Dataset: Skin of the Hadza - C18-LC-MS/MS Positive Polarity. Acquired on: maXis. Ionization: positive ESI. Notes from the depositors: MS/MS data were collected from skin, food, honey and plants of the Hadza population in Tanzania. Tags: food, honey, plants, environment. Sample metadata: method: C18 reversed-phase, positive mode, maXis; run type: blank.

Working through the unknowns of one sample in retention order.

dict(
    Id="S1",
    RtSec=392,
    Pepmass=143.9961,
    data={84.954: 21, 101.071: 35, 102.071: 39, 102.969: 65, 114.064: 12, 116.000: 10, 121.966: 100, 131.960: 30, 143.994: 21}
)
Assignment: Likely inorganic or metal-containing ion. A better scan would help confirm this.

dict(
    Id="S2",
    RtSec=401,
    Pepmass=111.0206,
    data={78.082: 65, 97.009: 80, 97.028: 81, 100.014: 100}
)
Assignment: Best ion formula, uncertain: C2H8O3P+. Much of the strong signal is not assigned to this ion.

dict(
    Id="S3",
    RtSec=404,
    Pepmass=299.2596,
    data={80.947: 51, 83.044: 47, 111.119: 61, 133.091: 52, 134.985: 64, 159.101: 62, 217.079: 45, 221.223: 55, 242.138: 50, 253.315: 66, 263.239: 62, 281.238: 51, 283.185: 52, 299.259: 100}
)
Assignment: Neutral losses: 2 H2O to 263.239. Best ion formula, uncertain: C18H35O3+. Much of the strong signal is not assigned to this ion.

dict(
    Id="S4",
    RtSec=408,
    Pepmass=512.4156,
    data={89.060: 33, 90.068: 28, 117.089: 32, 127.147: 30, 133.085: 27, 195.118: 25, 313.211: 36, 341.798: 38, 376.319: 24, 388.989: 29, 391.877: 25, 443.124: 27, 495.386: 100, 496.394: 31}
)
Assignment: Neutral losses: NH3 to 495.386. Small ions: 89.060 C4H9O2+. Possible markers: 89.060 (polyethylene glycol unit).

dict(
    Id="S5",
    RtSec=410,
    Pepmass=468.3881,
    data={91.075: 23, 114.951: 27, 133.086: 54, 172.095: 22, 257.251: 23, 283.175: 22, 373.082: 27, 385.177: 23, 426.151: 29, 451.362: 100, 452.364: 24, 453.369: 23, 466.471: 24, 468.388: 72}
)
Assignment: Neutral losses: NH3 to 451.362. Composition C24H54NO7+; not identified further. A better scan would help confirm this.

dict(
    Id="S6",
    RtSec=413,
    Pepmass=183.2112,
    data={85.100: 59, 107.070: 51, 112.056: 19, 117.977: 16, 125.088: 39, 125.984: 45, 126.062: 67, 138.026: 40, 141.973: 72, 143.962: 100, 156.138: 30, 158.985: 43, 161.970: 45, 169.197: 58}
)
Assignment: Small ions: 169.197 C12H25+, 85.100 C6H13+.

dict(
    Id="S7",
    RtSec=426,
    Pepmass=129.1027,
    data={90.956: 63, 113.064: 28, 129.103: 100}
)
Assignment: Best ion formula, uncertain: C6H13N2O+. A better scan would help confirm this.

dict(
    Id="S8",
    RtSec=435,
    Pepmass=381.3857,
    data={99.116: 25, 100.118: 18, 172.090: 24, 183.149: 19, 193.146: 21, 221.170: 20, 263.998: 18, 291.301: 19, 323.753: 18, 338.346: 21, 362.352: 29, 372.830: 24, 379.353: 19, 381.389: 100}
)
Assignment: Small ions: 99.116 C7H15+.
